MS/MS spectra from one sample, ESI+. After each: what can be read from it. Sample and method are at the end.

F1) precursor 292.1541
# Strong (> 50 %)
292.155 [precursor]
# Weak (≤ 15 %)
136.076 [C8H10NO+ loss of C8H12O3]	180.102 [C10H14NO2+ loss of C6H8O2]	230.118 [C14H16NO2+ loss of C2H6O2]	232.097 [C13H14NO3+ loss of C3H8O]	246.113 [C14H16NO3+ loss of C2H6O]	246.149 [C15H20NO2+ loss of CH2O2]	248.127 [C14H18NO3+ loss of C2H4O]	274.109	275.103
Interpretation: Ion formula C16H22NO4+; adduct and structure open. This scan alone may not settle the call. Estimated probability 0.94. RT 1.1 min.

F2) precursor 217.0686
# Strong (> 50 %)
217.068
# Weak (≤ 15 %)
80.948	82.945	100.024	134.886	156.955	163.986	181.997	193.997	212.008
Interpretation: Reads as inorganic or metal-containing ion. This scan alone may not settle the call. Estimated probability 0.78. RT 0.7 min.

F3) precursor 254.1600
# Strong (> 50 %)
127.039 [C6H7O3+ loss of C4H17NO3]	141.055 [C7H9O3+ loss of C3H15NO3]	194.116
# Medium (15–50 %)
85.029 [C4H5O2+ loss of C6H19NO4]	97.028 [C5H5O2+ loss of C5H19NO4]	99.044 [C5H7O2+ loss of C5H17NO4]	101.024 [C4H5O3+ loss of C6H19NO3]	209.092	236.091	236.128
Interpretation: Best ion formula, uncertain: C10H24NO6+. This ion alone may not settle the call. Estimated probability 0.67. RT 0.9 min.

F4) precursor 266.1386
# Strong (> 50 %)
266.139 [precursor]
# Weak (≤ 15 %)
178.086 [C10H12NO2+ loss of C4H8O2]	194.118 [C11H16NO2+ loss of C3H4O2]	202.123 [C13H16NO+ loss of CH2O2 + H2O]	204.101 [C12H14NO2+ loss of C2H6O2]	208.097 [C11H14NO3+ loss of C3H6O]	220.133 [C13H18NO2+ loss of CH2O2]	248.092	248.129	249.124
Interpretation: Ion formula C14H20NO4+; adduct and structure open. Estimated probability 0.99. RT 1.0 min.

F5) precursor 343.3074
# Strong (> 50 %)
343.307 [precursor]
# Medium (15–50 %)
100.112 [C6H14N+]	209.165
# Weak (≤ 15 %)
164.920	227.176 [C12H23N2O2+ loss of C6H16N2]	325.295 [C18H37N4O+ loss of H2O]
Interpretation: [M+H]+ of C18H38N4O2; a weak lead is N,N'-bis(6-aminohexyl)hexanediamide, NCCCCCCNC(=O)CCCCC(=O)NCCCCCCN or something close to it. Estimated probability 0.51. RT 0.7 min.
Candidates for C18H38N4O2 [M+H]+, with the chance of each: N,N'-bis(6-aminohexyl)hexanediamide, NCCCCCCNC(=O)CCCCC(=O)NCCCCCCN 0.35; none of these 0.65

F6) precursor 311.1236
# Strong (> 50 %)
311.125 [precursor]
# Medium (15–50 %)
293.113 [C14H17N2O5+ loss of H2O]
# Weak (≤ 15 %)
249.124 [C13H17N2O3+ loss of CH2O3]	251.104	265.120	265.156	275.102 [C14H15N2O4+ loss of 2 H2O]	293.078	293.150	294.100
Interpretation: C14H19N2O6+; most likely C14H18N2O6 as [M+H]+. No structure assigned. Estimated probability 0.84. RT 1.1 min.

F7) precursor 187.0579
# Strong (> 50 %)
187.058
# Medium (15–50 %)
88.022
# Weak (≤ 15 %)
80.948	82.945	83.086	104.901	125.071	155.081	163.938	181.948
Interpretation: Best ion formula, uncertain: C6H12NaO5+. This scan alone may not settle the call. RT 0.7 min.

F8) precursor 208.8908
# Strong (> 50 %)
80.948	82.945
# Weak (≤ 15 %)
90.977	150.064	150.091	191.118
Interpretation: Reads as inorganic or metal-containing ion. Estimated probability 0.80. RT 0.6 min.

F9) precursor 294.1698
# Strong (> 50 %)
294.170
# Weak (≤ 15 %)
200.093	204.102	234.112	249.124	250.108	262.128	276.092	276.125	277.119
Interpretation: Best ion formula, uncertain: C16H24NO4+. This scan alone may not settle the call. RT 1.1 min.

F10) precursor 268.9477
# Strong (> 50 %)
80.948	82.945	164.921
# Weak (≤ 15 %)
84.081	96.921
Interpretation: Reads as inorganic or metal-containing ion. Estimated probability 0.80. RT 0.6 min.

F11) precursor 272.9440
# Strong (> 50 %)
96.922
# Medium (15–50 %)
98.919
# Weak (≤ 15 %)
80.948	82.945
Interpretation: Reads as inorganic or metal-containing ion. Estimated probability 0.80. RT 0.6 min.

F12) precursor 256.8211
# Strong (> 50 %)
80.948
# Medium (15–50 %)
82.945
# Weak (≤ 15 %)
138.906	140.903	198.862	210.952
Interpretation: Reads as inorganic or metal-containing ion. Estimated probability 0.80. RT 0.6 min.

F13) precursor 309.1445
# Strong (> 50 %)
309.146 [precursor]
# Weak (≤ 15 %)
124.112 [C8H14N+ loss of C7H7NO5]	231.113 [C13H15N2O2+ loss of C2H6O3]	247.108 [C13H15N2O3+ loss of C2H6O2]	263.103 [C13H15N2O4+ loss of C2H6O]	265.119 [C13H17N2O4+ loss of C2H4O]	273.085	291.098	291.134 [C15H19N2O4+ loss of H2O]	291.169
Interpretation: Ion formula C15H21N2O5+; adduct and structure open. Estimated probability 0.99. RT 1.1 min.

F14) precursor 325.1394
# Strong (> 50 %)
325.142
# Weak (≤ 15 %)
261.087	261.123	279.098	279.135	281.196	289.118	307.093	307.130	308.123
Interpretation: Precursor loses 2 H2O to 289.118, CH2O2 to 279.135, C2H6O to 279.098, CH2O2 + H2O to 261.123. RT 1.0 min.

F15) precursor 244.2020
# Strong (> 50 %)
100.112 [C6H14N+ loss of C6H12N2O2]	244.202 [precursor]
# Medium (15–50 %)
209.165 [C12H21N2O+ loss of H2O + NH3]	227.175 [C12H23N2O2+ loss of NH3]
# Weak (≤ 15 %)
100.076 [C5H10NO+ loss of C7H16N2O]	111.044 [C6H7O2+ loss of C6H19N3]	114.091 [C6H12NO+ loss of C6H14N2O]	117.139 [C6H17N2+ loss of C6H9NO2]	128.071 [C6H10NO2+ loss of C6H16N2]
Interpretation: [M+H]+ of C12H25N3O2; best candidate, uncertain: N'-(6-aminohexyl)hexanediamide, NCCCCCCNC(=O)CCCCC(N)=O. Estimated probability 0.52. RT 1.2 min.
Candidates for C12H25N3O2 [M+H]+, with the chance of each: N'-(6-aminohexyl)hexanediamide, NCCCCCCNC(=O)CCCCC(N)=O 0.52; none of these 0.48

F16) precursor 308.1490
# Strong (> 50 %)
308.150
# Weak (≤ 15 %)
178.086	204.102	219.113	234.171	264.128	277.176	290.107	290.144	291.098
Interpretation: Best ion formula, uncertain: C16H22NO5+. This scan alone may not settle the call. RT 1.0 min.

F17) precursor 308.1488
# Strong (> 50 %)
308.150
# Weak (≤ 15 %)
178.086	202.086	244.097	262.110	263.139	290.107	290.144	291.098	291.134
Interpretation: Best ion formula, uncertain: C16H22NO5+. This scan alone may not settle the call. RT 1.5 min.

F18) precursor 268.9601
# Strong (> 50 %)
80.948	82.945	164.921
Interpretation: Reads as inorganic or metal-containing ion. Estimated probability 0.80. RT 0.6 min.

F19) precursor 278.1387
# Strong (> 50 %)
278.140 [precursor]
# Weak (≤ 15 %)
214.086 [C13H12NO2+ loss of C2H8O2]	216.138 [C14H18NO+ loss of CH2O3]	218.119	232.097 [C13H14NO3+ loss of C2H6O]	232.134 [C14H18NO2+ loss of CH2O2]	260.091	260.107	260.128 [C15H18NO3+ loss of H2O]	261.125
Interpretation: C15H20NO4+; most likely C15H19NO4 as [M+H]+. No structure assigned. Estimated probability 0.70. RT 1.1 min.

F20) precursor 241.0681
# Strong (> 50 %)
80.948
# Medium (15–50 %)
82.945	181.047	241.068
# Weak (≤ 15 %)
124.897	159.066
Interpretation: Ion formula C9H14NaO6+; adduct and structure open. Much of the strong signal is not assigned to this ion. RT 0.6 min.

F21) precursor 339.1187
# Strong (> 50 %)
321.108 [C15H17N2O6+ loss of H2O]	339.118 [precursor]
# Medium (15–50 %)
275.102 [C14H15N2O4+ loss of CH2O2 + H2O]	293.113 [C14H17N2O5+ loss of CH2O2]	303.097	321.145
# Weak (≤ 15 %)
232.097 [C13H14NO3+ loss of C2H5NO4]	277.118 [C14H17N2O4+ loss of CH2O3]	279.097 [C13H15N2O5+ loss of C2H4O2]	322.094
Interpretation: C15H19N2O7+; most likely C15H18N2O7 as [M+H]+. No structure assigned. Estimated probability 0.85. RT 1.4 min.

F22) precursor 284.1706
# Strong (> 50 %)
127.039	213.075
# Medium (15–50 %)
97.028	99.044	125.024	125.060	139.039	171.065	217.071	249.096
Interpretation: Unknown. RT 0.9 min.

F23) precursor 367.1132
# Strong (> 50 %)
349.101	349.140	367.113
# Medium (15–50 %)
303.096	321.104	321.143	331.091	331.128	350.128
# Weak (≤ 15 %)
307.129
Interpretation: Precursor loses CH2O2 + H2O to 303.096. RT 1.4 min.

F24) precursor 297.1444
# Strong (> 50 %)
297.146 [precursor]
# Weak (≤ 15 %)
190.086 [C11H12NO2+ loss of C3H9NO3]	233.093 [C12H13N2O3+ loss of C2H8O2]	251.103 [C12H15N2O4+ loss of C2H6O]	252.087 [C12H14NO5+ loss of C2H7N]	261.087	261.122	279.098	279.134 [C14H19N2O4+ loss of H2O]	280.078
Interpretation: Best ion formula, uncertain: C14H21N2O5+. This ion alone may not settle the call. Estimated probability 0.70. RT 1.4 min.

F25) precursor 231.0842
# Strong (> 50 %)
231.083 [precursor]
# Weak (≤ 15 %)
111.044 [C6H7O2+ loss of C2H9NaO4]	117.104	153.055 [C8H9O3+ loss of H7NaO3]	167.082	199.058 [C7H12NaO5+ loss of CH4O]	199.074	213.066	214.089
Interpretation: Best ion formula, uncertain: C8H16NaO6+. Estimated probability 0.70. RT 0.9 min.
Candidates for C8H16O6 [M+Na]+, with the chance of each: 2-(hydroxymethyl)-4,6-dimethoxyoxane-3,5-diol, COC1OC(CO)C(O)C(OC)C1O 0.08; .alpha.-Methyl 4-methylmannoside, COC1OC(CO)C(OC)C(O)C1O 0.03; none of these 0.89

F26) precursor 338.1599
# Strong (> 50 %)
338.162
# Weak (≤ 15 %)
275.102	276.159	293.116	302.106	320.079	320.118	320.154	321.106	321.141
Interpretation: Ion formula C17H24NO6+; adduct and structure open. This scan alone may not settle the call. RT 1.1 min.

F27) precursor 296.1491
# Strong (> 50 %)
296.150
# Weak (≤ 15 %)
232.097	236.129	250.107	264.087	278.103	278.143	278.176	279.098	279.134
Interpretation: Best ion formula, uncertain: C15H22NO5+. RT 1.3 min.

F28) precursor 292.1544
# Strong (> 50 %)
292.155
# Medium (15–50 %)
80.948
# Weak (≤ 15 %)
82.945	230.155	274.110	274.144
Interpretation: Ion formula C16H22NO4+; adduct and structure open. This scan alone may not settle the call. RT 0.7 min.

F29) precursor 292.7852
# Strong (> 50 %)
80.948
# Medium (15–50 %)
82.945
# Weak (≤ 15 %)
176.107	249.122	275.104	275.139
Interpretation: Reads as inorganic or metal-containing ion. This scan alone may not settle the call. Estimated probability 0.78. RT 0.7 min.

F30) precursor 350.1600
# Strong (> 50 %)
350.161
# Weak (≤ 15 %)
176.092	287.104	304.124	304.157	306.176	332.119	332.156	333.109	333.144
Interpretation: Best ion formula, uncertain: C18H24NO6+. This ion alone may not settle the call. RT 1.4 min.

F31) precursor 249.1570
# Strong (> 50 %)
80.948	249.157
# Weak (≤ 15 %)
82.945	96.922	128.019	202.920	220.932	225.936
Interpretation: Ion formula C12H22N2NaO2+; adduct and structure open. This ion alone may not settle the call. Much of the strong signal is not assigned to this ion. RT 0.6 min.

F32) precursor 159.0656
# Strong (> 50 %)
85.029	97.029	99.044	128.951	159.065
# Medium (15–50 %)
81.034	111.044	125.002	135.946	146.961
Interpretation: Precursor loses C2H4O2 to 99.044. Small ions: 111.044 C6H7O2+, 99.044 C5H7O2+, 97.029 C5H5O2+, 85.029 C4H5O2+, 81.034 C5H5O+. RT 0.9 min.

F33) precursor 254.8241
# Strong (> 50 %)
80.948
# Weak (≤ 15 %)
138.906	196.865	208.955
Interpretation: Reads as inorganic or metal-containing ion. Estimated probability 0.80. RT 0.6 min.

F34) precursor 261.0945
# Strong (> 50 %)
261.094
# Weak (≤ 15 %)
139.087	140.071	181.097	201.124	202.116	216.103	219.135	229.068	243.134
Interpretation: Best ion formula, uncertain: C9H18NaO7+. RT 0.9 min.

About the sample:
Source given for the study: environmental samples
Instrument: Q Exactive
This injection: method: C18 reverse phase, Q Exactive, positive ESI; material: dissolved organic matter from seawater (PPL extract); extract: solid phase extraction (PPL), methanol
Title: Lab ETNP 2017 and 2018
Tags: DOM, marine metabolomes
